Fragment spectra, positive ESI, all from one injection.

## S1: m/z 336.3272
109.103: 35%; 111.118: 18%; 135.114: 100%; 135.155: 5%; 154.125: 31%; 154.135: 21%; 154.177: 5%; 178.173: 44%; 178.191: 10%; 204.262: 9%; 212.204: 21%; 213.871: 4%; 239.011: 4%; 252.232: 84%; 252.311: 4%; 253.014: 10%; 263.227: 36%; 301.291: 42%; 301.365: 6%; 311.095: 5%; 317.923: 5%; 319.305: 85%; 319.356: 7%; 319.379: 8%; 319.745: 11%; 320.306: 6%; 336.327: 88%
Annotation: Tentative composition C22H42NO+. Observed at 342 s.

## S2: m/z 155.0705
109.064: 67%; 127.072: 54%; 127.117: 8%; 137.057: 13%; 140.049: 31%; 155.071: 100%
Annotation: Tentative composition C8H11O3+. This scan alone may not settle the call. Observed at 135 s.

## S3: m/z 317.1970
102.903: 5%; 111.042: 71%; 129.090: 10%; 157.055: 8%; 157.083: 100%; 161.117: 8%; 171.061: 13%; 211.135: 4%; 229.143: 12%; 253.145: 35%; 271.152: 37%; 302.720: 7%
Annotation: Tentative composition C16H29O6+. This scan alone may not settle the call. Much of the strong signal is not assigned to this ion. Observed at 231 s.

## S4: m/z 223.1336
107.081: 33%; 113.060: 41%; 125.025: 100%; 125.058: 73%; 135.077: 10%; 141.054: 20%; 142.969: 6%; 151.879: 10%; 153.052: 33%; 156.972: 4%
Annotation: Tentative composition C13H19O3+. Much of the strong signal is not assigned to this ion. Observed at 153 s.

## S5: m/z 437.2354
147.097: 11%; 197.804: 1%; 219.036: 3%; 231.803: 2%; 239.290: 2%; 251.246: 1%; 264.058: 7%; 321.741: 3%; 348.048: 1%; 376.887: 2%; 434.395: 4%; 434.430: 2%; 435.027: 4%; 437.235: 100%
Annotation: Tentative composition C18H38NaO10+. Another ion of the same compound would help confirm this. Observed at 108 s.

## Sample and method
Source: Salinispora cortesiana
Acquired on: 6520 Quadrupole Time-of-Flight LC/MS
Preparation in this study: Cultures grown in A1 medium, extracted with ethyl acetate at day 7 and 12; LC-MS on an Agilent 6520 Q-TOF, positive ionization.
Sample metadata: setting: isolation site: Sea of Cortez; time: day 7; strain: CNY_202; medium: A1 medium; extract: ethyl acetate
Title: Salinispora chemotyping project
